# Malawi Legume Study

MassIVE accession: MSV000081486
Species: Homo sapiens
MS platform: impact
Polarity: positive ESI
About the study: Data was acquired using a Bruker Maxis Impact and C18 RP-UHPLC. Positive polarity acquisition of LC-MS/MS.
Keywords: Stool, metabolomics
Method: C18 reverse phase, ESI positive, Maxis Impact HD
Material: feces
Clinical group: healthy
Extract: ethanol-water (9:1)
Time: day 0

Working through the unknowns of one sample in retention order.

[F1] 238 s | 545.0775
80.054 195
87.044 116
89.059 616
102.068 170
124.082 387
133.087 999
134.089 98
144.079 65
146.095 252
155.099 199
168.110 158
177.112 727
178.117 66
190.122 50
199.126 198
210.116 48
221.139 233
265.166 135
Fragments with one fitting formula: 89.059 C4H9O2+, 87.044 C4H7O2+.

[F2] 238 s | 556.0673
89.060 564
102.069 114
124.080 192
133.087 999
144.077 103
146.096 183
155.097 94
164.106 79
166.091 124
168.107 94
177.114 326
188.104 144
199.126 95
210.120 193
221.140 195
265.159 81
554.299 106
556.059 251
Fragments with one fitting formula: 89.060 C4H9O2+.

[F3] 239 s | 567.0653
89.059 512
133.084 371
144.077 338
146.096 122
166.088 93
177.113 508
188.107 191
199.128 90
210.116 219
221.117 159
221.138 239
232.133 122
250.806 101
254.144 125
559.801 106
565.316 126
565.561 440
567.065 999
Fragments with one fitting formula: 89.059 C4H9O2+.

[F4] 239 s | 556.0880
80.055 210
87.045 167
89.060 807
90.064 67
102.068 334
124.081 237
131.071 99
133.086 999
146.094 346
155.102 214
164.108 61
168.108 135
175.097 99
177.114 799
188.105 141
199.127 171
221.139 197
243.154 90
Fragments with one fitting formula: 89.060 C4H9O2+, 87.045 C4H7O2+.

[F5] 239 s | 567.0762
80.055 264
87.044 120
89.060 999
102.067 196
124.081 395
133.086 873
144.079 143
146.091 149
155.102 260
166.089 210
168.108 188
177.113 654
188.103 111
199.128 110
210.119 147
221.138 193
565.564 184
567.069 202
Fragments with one fitting formula: 89.060 C4H9O2+, 87.044 C4H7O2+.

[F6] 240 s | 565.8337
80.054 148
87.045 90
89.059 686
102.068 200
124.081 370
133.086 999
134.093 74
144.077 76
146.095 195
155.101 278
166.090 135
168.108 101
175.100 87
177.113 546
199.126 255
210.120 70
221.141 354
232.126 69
Fragments with one fitting formula: 89.059 C4H9O2+, 87.045 C4H7O2+.

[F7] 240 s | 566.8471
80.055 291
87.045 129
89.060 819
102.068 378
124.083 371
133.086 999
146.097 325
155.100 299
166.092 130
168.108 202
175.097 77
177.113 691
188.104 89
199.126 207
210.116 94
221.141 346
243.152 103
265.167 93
Fragments with one fitting formula: 146.097 C10H12N+, 89.060 C4H9O2+.

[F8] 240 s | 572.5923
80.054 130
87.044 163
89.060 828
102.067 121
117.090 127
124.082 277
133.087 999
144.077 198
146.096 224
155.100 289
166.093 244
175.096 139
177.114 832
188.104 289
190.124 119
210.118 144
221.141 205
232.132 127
Fragments with one fitting formula: 146.096 C10H12N+, 89.060 C4H9O2+, 87.044 C4H7O2+.

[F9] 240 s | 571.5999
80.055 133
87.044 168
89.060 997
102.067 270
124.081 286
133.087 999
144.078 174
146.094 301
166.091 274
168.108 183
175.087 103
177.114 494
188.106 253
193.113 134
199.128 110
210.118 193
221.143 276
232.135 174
Fragments with one fitting formula: 89.060 C4H9O2+, 87.044 C4H7O2+.

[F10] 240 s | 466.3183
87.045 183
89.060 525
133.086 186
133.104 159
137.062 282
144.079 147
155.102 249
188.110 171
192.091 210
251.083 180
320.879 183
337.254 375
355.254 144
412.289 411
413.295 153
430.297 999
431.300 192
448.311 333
C26H44NO6+; most likely C26H43NO6 as [M+H]+. No structure assigned.

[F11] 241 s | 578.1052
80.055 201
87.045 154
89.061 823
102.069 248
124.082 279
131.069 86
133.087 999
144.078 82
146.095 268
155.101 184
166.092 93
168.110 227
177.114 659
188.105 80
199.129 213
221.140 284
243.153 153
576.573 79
Fragments with one fitting formula: 89.061 C4H9O2+, 87.045 C4H7O2+.

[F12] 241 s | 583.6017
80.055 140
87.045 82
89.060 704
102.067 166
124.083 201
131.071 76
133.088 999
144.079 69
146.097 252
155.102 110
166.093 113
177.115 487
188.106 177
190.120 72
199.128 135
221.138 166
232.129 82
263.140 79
Fragments with one fitting formula: 146.097 C10H12N+, 89.060 C4H9O2+, 87.045 C4H7O2+.

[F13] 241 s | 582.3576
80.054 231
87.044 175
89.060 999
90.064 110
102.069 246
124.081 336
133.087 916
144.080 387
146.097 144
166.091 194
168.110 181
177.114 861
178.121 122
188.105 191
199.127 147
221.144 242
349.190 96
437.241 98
Fragments with one fitting formula: 146.097 C10H12N+, 89.060 C4H9O2+, 87.044 C4H7O2+.

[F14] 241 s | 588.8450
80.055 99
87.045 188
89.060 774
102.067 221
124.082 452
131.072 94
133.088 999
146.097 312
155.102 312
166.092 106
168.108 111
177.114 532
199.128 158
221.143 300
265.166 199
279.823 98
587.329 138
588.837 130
Fragments with one fitting formula: 146.097 C10H12N+, 89.060 C4H9O2+, 87.045 C4H7O2+.

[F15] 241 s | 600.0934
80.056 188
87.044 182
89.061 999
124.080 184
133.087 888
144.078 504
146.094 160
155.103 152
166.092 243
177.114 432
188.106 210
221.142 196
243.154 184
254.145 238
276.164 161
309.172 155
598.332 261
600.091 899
Fragments with one fitting formula: 89.061 C4H9O2+, 87.044 C4H7O2+.

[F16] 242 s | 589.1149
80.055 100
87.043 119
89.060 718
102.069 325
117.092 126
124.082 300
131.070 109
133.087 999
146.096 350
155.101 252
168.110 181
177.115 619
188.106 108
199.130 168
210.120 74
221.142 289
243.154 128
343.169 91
Fragments with one fitting formula: 117.092 C6H13O2+, 89.060 C4H9O2+, 87.043 C4H7O2+.

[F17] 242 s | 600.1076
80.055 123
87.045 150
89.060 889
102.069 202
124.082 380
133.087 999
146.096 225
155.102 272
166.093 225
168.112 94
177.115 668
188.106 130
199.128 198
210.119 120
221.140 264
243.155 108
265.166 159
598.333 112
Fragments with one fitting formula: 146.096 C10H12N+, 89.060 C4H9O2+, 87.045 C4H7O2+.

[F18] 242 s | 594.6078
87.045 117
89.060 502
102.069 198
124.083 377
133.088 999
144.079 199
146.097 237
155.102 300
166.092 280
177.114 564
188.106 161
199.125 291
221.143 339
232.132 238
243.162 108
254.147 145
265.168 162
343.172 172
Fragments with one fitting formula: 146.097 C10H12N+, 89.060 C4H9O2+, 87.045 C4H7O2+.

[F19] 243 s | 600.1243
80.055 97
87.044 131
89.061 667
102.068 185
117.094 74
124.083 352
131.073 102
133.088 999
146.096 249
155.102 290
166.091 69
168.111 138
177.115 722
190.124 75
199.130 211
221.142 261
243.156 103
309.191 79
Fragments with one fitting formula: 146.096 C10H12N+, 89.061 C4H9O2+, 87.044 C4H7O2+.

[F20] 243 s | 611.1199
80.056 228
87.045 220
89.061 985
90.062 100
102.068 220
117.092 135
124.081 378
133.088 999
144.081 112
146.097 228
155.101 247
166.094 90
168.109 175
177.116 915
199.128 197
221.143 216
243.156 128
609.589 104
Fragments with one fitting formula: 146.097 C10H12N+, 144.081 C10H10N+, 117.092 C6H13O2+, 89.061 C4H9O2+, 87.045 C4H7O2+.

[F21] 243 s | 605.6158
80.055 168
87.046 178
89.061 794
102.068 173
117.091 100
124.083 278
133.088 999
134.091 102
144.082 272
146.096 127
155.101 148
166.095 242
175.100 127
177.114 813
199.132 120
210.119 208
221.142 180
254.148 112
Fragments with one fitting formula: 144.082 C10H10N+, 89.061 C4H9O2+.

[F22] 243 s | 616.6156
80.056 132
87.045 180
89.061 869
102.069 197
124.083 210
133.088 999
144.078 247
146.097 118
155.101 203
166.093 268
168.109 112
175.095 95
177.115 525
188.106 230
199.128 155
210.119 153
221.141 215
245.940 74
Reads as inorganic or metal-containing ion. This scan alone may not settle the call.

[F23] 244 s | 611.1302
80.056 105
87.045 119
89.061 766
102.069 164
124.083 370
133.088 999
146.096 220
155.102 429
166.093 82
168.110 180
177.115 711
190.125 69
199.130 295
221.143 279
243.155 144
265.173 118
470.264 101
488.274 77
Fragments with one fitting formula: 89.061 C4H9O2+, 87.045 C4H7O2+.

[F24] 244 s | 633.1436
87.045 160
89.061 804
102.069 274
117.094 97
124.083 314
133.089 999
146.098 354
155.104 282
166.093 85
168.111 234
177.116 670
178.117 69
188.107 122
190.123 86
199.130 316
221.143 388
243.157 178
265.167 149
Fragments with one fitting formula: 146.098 C10H12N+, 87.045 C4H7O2+.

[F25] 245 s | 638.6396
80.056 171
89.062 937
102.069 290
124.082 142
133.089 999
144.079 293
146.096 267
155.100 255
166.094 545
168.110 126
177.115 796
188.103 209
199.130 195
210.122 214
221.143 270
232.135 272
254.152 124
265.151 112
Unassigned.
